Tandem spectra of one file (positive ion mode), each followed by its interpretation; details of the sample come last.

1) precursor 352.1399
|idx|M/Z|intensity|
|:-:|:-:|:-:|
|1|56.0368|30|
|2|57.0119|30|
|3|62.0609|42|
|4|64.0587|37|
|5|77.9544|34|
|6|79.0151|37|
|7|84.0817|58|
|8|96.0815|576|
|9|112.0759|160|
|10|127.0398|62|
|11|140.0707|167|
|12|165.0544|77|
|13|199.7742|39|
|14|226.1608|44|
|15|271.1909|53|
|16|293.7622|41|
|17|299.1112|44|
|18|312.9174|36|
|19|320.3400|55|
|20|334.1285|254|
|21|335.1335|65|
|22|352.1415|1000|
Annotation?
Best ion formula, uncertain: C17H22NO7+. (p = 0.69). Retention time: 3.6 min.
Assigned peaks: 62.0609 C2H8NO+; 84.0817 C5H10N+; 96.0815 C6H10N+; 112.0759 C6H10NO+; 127.0398 C6H7O3+; 140.0707 C7H10NO2+; 352.1415 precursor

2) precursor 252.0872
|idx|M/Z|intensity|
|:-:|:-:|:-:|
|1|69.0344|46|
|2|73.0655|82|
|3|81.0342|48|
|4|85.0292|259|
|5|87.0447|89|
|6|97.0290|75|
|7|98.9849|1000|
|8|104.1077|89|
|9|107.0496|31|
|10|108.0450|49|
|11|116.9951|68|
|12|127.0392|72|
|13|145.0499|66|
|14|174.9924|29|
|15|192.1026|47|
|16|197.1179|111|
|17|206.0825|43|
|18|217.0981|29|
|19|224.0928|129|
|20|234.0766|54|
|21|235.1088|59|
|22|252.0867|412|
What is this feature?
Mass differences fit CO to 224.0928. By mass alone: 127.0392 C6H7O3+, 97.0290 C5H5O2+, 87.0447 C4H7O2+, 85.0292 C4H5O2+, 73.0655 C4H9O+. Formula: undetermined. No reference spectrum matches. Retention time: 3.7 min.

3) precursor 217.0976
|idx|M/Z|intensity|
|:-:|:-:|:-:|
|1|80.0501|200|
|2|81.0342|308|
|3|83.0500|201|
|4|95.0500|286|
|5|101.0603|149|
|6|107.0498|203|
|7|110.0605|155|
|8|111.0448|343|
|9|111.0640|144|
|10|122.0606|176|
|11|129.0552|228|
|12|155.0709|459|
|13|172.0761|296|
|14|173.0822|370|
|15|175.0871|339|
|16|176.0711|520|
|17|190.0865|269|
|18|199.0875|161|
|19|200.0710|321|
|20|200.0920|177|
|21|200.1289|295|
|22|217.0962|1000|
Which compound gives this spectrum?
Mass differences fit NH3 to 200.0710, HCN to 190.0865, C2H2O to 175.0871, CH3NO to 172.0761. By mass alone: 173.0822 C8H13O4+, 122.0606 C7H8NO+, 111.0448 C6H7O2+, 110.0605 C6H8NO+, 107.0498 C7H7O+, 101.0603 C5H9O2+, 95.0500 C6H7O+, 83.0500 C5H7O+, 81.0342 C5H5O+, 80.0501 C5H6N+. Formula: undetermined. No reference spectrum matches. Retention time: 3.8 min.

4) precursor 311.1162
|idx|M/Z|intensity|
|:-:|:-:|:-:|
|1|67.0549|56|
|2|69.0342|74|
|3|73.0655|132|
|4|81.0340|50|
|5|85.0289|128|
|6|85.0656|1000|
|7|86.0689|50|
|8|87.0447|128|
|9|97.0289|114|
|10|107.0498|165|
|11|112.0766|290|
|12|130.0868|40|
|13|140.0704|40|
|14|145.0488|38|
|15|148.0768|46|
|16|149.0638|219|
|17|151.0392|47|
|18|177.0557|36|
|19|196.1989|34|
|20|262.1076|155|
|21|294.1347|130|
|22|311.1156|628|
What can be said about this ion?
Mass differences fit C6H10O5 to 149.0638. By mass alone: 112.0766 C6H10NO+, 107.0498 C7H7O+, 97.0289 C5H5O2+, 87.0447 C4H7O2+, 85.0656 C5H9O+, 85.0289 C4H5O2+, 73.0655 C4H9O+, 69.0342 C4H5O+, 67.0549 C5H7+. Formula: undetermined. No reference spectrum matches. Retention time: 3.6 min.

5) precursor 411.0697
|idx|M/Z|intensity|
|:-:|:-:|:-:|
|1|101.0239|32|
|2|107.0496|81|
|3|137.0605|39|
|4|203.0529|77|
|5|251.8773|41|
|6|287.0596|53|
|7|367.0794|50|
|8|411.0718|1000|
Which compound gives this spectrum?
Best ion formula, uncertain: C16H20KO10+. Another ion of the same compound would help confirm this. Retention time: 3.9 min.

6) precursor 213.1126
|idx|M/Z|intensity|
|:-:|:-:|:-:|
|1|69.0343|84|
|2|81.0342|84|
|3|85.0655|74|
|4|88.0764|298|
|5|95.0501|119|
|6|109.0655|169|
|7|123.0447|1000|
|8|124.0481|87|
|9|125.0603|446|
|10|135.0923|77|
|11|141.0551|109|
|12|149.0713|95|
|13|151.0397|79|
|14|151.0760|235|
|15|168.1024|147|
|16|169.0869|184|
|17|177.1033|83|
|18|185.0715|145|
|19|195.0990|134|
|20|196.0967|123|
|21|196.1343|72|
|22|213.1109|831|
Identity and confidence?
By mass alone: 169.0869 C9H13O3+, 141.0551 C7H9O3+, 135.0923 C8H11N2+, 125.0603 C7H9O2+, 123.0447 C7H7O2+, 109.0655 C7H9O+, 95.0501 C6H7O+, 88.0764 C4H10NO+, 85.0655 C5H9O+, 81.0342 C5H5O+, 69.0343 C4H5O+. Formula: undetermined. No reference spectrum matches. Retention time: 3.6 min.

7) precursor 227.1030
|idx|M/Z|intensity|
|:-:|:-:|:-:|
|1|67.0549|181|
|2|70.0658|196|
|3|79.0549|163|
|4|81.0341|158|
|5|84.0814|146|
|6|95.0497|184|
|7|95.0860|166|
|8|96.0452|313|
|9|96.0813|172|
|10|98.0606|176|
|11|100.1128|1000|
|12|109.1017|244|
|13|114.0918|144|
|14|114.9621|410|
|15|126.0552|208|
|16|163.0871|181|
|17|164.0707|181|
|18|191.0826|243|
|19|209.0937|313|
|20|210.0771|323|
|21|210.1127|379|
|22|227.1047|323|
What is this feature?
Composition C10H15N2O4+; not identified further. (p = 1.00). Retention time: 3.8 min.
Assigned peaks: 67.0549 C5H7+; 70.0658 C4H8N+; 79.0549 C6H7+; 81.0341 C5H5O+; 84.0814 C5H10N+; 95.0497 C6H7O+; 95.0860 C7H11+; 96.0452 C5H6NO+; 96.0813 C6H10N+; 98.0606 C5H8NO+; 109.1017 C8H13+; 114.0918 C6H12NO+; 126.0552 C6H8NO2+; 163.0871 C9H11N2O+ loss of CH2O2 + H2O; 164.0707 C9H10NO2+ loss of CH5NO2; 191.0826 C10H11N2O2+ loss of 2 H2O; 209.0937 C10H13N2O3+ loss of H2O; 210.0771 C10H12NO4+ loss of NH3; 227.1047 precursor

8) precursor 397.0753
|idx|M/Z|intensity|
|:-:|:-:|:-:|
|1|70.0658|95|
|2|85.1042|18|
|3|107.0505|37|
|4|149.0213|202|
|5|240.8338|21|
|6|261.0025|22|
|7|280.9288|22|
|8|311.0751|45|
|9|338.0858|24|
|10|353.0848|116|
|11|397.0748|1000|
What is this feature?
Mass differences fit C3H2O3 to 311.0751. By mass alone: 70.0658 C4H8N+. Possible markers: 70.0658 (proline immonium). Formula: undetermined. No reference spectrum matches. Retention time: 3.7 min.

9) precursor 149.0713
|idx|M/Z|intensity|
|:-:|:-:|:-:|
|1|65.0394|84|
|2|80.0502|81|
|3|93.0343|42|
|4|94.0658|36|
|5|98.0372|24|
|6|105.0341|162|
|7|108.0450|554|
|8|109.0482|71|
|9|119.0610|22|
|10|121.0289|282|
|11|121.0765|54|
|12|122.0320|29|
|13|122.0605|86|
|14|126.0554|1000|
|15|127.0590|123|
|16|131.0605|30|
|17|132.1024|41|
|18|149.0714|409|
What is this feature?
Best ion formula, uncertain: C8H9N2O+. Retention time: 3.9 min.

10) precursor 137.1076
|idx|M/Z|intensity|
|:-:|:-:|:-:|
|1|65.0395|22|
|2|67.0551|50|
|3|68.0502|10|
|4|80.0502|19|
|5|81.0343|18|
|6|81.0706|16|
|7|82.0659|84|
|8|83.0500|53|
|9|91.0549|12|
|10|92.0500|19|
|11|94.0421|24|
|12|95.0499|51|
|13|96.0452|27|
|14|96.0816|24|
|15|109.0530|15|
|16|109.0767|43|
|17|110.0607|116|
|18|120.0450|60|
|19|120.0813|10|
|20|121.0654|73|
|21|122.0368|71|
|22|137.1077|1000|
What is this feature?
Best ion formula, uncertain: C8H13N2+. The call may need more than this one scan. Retention time: 3.8 min.

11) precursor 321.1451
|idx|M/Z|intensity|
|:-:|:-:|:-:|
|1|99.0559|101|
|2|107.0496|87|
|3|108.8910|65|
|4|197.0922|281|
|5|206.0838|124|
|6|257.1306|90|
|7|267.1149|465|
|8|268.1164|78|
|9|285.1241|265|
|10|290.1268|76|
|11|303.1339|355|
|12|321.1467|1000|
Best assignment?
Best ion formula, uncertain: C16H21N2O5+. (p = 0.82). Retention time: 3.7 min.
Chance of each structure for C16H20N2O5 [M+H]+: Cc1ncc(CO)c(Cc2nc(C)c(O)c(CO)c2CO)c1O 0.20; 5-(3-carboxypropanoylamino)-2-piperidin-1-ylbenzoic acid, O=C(O)CCC(=O)Nc1ccc(N2CCCCC2)c(C(=O)O)c1 0.07; Cc1nc2[nH]c(=O)c(C3OC(CO)C(O)C3O)cc2c(C)c1C 0.05; other 0.68
Assigned peaks: 99.0559 C4H7N2O+; 107.0496 C7H7O+; 197.0922 C9H13N2O3+; 257.1306 C15H17N2O2+ loss of CH2O2 + H2O; 267.1149 C16H15N2O2+ loss of 3 H2O; 285.1241 C16H17N2O3+ loss of 2 H2O; 290.1268 C15H18N2O4+•; 321.1467 precursor

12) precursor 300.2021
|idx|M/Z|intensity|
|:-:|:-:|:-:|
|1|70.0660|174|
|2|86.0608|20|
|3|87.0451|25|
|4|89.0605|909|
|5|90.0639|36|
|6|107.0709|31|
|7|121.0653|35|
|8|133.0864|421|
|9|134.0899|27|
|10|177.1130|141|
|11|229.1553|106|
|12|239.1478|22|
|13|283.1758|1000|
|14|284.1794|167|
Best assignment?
Tentatively Hexaethylene glycol, OCCOCCOCCOCCOCCOCCO (C12H26O7, [M+NH4]+). Class: Organooxygen compounds. (p = 0.69). Retention time: 3.6 min.
Chance of each structure for C12H26O7 [M+NH4]+: Hexaethylene glycol, OCCOCCOCCOCCOCCOCCO 0.69; other 0.31
Assigned peaks: 89.0605 C4H9O2+; 133.0864 C6H13O3+; 283.1758 C12H27O7+ loss of NH3

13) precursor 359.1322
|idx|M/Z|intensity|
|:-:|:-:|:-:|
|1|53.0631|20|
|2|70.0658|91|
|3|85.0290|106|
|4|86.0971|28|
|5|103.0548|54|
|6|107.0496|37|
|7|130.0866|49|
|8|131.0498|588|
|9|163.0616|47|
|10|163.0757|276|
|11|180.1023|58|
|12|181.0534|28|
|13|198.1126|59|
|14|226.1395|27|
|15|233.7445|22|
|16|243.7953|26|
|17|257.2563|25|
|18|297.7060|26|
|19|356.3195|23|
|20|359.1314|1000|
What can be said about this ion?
By mass alone: 130.0866 C6H12NO2+, 107.0496 C7H7O+, 103.0548 C8H7+, 85.0290 C4H5O2+, 70.0658 C4H8N+. Possible markers: 70.0658 (proline immonium). Formula: undetermined. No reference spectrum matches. Retention time: 3.6 min.

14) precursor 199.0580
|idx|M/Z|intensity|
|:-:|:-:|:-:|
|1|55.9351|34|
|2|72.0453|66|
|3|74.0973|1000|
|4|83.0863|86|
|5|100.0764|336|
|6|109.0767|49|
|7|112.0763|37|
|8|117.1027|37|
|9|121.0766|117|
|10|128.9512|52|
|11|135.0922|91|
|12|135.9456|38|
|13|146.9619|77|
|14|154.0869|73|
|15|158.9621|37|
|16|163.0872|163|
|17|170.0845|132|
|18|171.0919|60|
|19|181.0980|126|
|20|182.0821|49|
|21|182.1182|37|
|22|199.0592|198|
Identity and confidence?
Formula: undetermined. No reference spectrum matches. Retention time: 3.8 min.

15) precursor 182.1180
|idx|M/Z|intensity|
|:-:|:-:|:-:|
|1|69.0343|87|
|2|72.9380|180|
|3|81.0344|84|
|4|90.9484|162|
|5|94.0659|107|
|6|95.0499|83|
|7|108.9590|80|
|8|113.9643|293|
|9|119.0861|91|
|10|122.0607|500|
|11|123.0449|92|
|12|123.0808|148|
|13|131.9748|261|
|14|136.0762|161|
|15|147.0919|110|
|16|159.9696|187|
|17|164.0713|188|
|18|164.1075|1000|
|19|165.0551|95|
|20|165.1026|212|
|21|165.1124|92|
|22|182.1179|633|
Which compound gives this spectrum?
Likely formula C10H15NO2 ([M+H]+, ion C10H16NO2+). (p = 0.89). Retention time: 3.6 min.
Assigned peaks: 69.0343 C4H5O+; 81.0344 C5H5O+; 94.0659 C6H8N+ loss of C4H8O2; 95.0499 C6H7O+ loss of C4H9NO; 119.0861 C9H11+ loss of CH5NO2; 122.0607 C7H8NO+ loss of C3H8O; 123.0449 C7H7O2+ loss of C3H9N; 123.0808 C8H11O+ loss of C2H5NO; 136.0762 C8H10NO+ loss of C2H6O; 164.1075 C10H14NO+ loss of H2O; 182.1179 precursor

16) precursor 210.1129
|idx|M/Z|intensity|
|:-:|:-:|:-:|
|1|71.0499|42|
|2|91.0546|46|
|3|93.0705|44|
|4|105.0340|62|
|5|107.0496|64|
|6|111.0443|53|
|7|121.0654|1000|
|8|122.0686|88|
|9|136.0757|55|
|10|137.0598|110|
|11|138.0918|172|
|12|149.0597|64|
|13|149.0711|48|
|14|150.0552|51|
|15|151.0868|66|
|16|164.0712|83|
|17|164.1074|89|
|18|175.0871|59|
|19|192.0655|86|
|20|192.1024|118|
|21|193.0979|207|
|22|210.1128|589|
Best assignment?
Likely formula C11H15NO3 ([M+H]+, ion C11H16NO3+). (p = 0.87). Retention time: 3.8 min.
Assigned peaks: 71.0499 C4H7O+; 91.0546 C7H7+; 93.0705 C7H9+; 105.0340 C7H5O+; 107.0496 C7H7O+; 111.0443 C6H7O2+ loss of C5H9NO; 121.0654 C8H9O+ loss of C3H7NO2; 136.0757 C8H10NO+ loss of C3H6O2; 137.0598 C8H9O2+ loss of C3H7NO; 138.0918 C8H12NO+ loss of C3H4O2; 149.0597 C9H9O2+ loss of C2H7NO; 150.0552 C8H8NO2+ loss of C3H8O; 164.0712 C9H10NO2+ loss of C2H6O; 164.1074 C10H14NO+ loss of CH2O2; 192.1024 C11H14NO2+ loss of H2O; 210.1128 precursor

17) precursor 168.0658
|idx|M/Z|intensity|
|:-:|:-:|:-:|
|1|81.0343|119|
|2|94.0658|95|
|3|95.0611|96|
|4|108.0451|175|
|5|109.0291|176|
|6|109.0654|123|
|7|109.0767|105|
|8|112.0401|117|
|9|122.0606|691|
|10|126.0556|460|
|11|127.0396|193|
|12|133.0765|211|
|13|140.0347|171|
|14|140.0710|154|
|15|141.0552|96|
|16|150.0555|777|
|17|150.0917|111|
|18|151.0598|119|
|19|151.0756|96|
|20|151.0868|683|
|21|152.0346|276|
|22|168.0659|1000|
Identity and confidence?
Likely formula C8H9NO3 ([M+H]+, ion C8H10NO3+). (p = 0.80). Retention time: 3.6 min.
Chance of each structure for C8H9NO3 [M+H]+: 3-Hydroxyacetaminophen, CC(=O)Nc1ccc(O)c(O)c1 0.11; other 0.89
Assigned peaks: 81.0343 C5H5O+ loss of C3H5NO2; 94.0658 C6H8N+ loss of C2H2O3; 108.0451 C6H6NO+ loss of C2H4O2; 109.0291 C6H5O2+ loss of C2H5NO; 109.0654 C7H9O+ loss of CHNO2; 112.0401 C5H6NO2+ loss of C3H4O; 122.0606 C7H8NO+ loss of CH2O2; 126.0556 C6H8NO2+ loss of C2H2O; 127.0396 C6H7O3+ loss of C2H3N; 140.0347 C6H6NO3+ loss of C2H4; 140.0710 C7H10NO2+ loss of CO; 141.0552 C7H9O3+ loss of HCN; 150.0555 C8H8NO2+ loss of H2O; 152.0346 C7H6NO3+ loss of CH4; 168.0659 precursor

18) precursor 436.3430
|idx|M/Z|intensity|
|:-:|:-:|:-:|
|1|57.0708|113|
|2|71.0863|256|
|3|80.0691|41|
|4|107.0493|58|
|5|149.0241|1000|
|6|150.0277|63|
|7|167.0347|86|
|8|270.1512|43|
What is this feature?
Likely formula C26H42O4 ([M+NH4]+, ion C26H46NO4+). Class: Benzene and substituted derivatives. (p = 0.91). Retention time: 3.7 min.
Chance of each structure for C26H42O4 [M+NH4]+: Dinonyl phthalate, CCCCCCCCCOC(=O)c1ccccc1C(=O)OCCCCCCCCC 0.11; Octyl decyl phthalate, CCCCCCCCCCOC(=O)c1ccccc1C(=O)OCCCCCCCC 0.05; 1-O-heptyl 2-O-undecyl benzene-1,2-dicarboxylate, CCCCCCCCCCCOC(=O)c1ccccc1C(=O)OCCCCCCC 0.04; bis(2-ethylheptyl) benzene-1,2-dicarboxylate, CCCCCC(CC)COC(=O)c1ccccc1C(=O)OCC(CC)CCCCC 0.03; other 0.77
Assigned peaks: 57.0708 C4H9+; 71.0863 C5H11+; 107.0493 C7H7O+; 149.0241 C8H5O3+; 167.0347 C8H7O4+

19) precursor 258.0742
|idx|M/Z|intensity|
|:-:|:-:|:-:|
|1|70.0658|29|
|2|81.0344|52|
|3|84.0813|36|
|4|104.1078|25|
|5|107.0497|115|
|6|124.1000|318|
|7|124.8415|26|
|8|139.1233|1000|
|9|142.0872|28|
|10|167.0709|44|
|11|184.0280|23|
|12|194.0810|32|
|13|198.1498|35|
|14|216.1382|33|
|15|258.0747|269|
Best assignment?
By mass alone: 107.0497 C7H7O+, 81.0344 C5H5O+. Formula: undetermined. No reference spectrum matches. Retention time: 3.8 min.

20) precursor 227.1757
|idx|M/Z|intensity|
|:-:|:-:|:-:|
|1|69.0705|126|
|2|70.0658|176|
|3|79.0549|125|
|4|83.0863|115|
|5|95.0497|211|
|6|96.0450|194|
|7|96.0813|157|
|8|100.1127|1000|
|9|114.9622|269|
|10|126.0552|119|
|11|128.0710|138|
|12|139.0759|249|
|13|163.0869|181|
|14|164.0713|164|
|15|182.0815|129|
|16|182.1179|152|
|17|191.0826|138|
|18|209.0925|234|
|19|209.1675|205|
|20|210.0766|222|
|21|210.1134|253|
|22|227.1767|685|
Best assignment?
Best ion formula, uncertain: C12H23N2O2+. (p = 0.84). Retention time: 3.6 min.
Assigned peaks: 69.0705 C5H9+; 70.0658 C4H8N+; 79.0549 C6H7+; 83.0863 C6H11+; 95.0497 C6H7O+; 96.0450 C5H6NO+; 96.0813 C6H10N+; 100.1127 C6H14N+; 126.0552 C6H8NO2+; 128.0710 C6H10NO2+ loss of C6H13N; 139.0759 C8H11O2+ loss of C4H12N2; 182.1179 C10H16NO2+ loss of C2H7N; 227.1767 precursor

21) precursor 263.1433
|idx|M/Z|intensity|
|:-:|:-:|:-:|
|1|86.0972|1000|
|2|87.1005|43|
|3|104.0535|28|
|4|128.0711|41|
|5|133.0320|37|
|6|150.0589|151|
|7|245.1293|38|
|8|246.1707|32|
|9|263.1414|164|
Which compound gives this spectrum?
[M+H]+ of C11H22N2O3S; probably Leu-met, CSCCC(NC(=O)C(N)CC(C)C)C(=O)O or a near isomer. Class: Carboxylic acids and derivatives. (p = 0.74). Retention time: 3.8 min.
Chance of each structure for C11H22N2O3S [M+H]+: Leu-met, CSCCC(NC(=O)C(N)CC(C)C)C(=O)O 0.14; H-Ile-Met-OH, CCC(C)C(N)C(=O)NC(CCSC)C(=O)O 0.07; other 0.79
Assigned peaks: 86.0972 C5H12N+; 128.0711 C6H10NO2+; 150.0589 C5H12NO2S+; 263.1414 precursor

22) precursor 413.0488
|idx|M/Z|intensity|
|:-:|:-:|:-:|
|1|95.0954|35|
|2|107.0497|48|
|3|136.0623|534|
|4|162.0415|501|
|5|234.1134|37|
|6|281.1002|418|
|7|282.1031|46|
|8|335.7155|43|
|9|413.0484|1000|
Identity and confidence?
By mass alone: 162.0415 C6H4N5O+, 136.0623 C5H6N5+, 107.0497 C7H7O+. Possible markers: 136.0623 (protonated adenine). Formula: undetermined. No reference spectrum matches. Retention time: 3.8 min.

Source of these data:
Sample origin: Cyrtopodium glutiniferum
Mass spectrometer: Q Exactive Plus
Preparation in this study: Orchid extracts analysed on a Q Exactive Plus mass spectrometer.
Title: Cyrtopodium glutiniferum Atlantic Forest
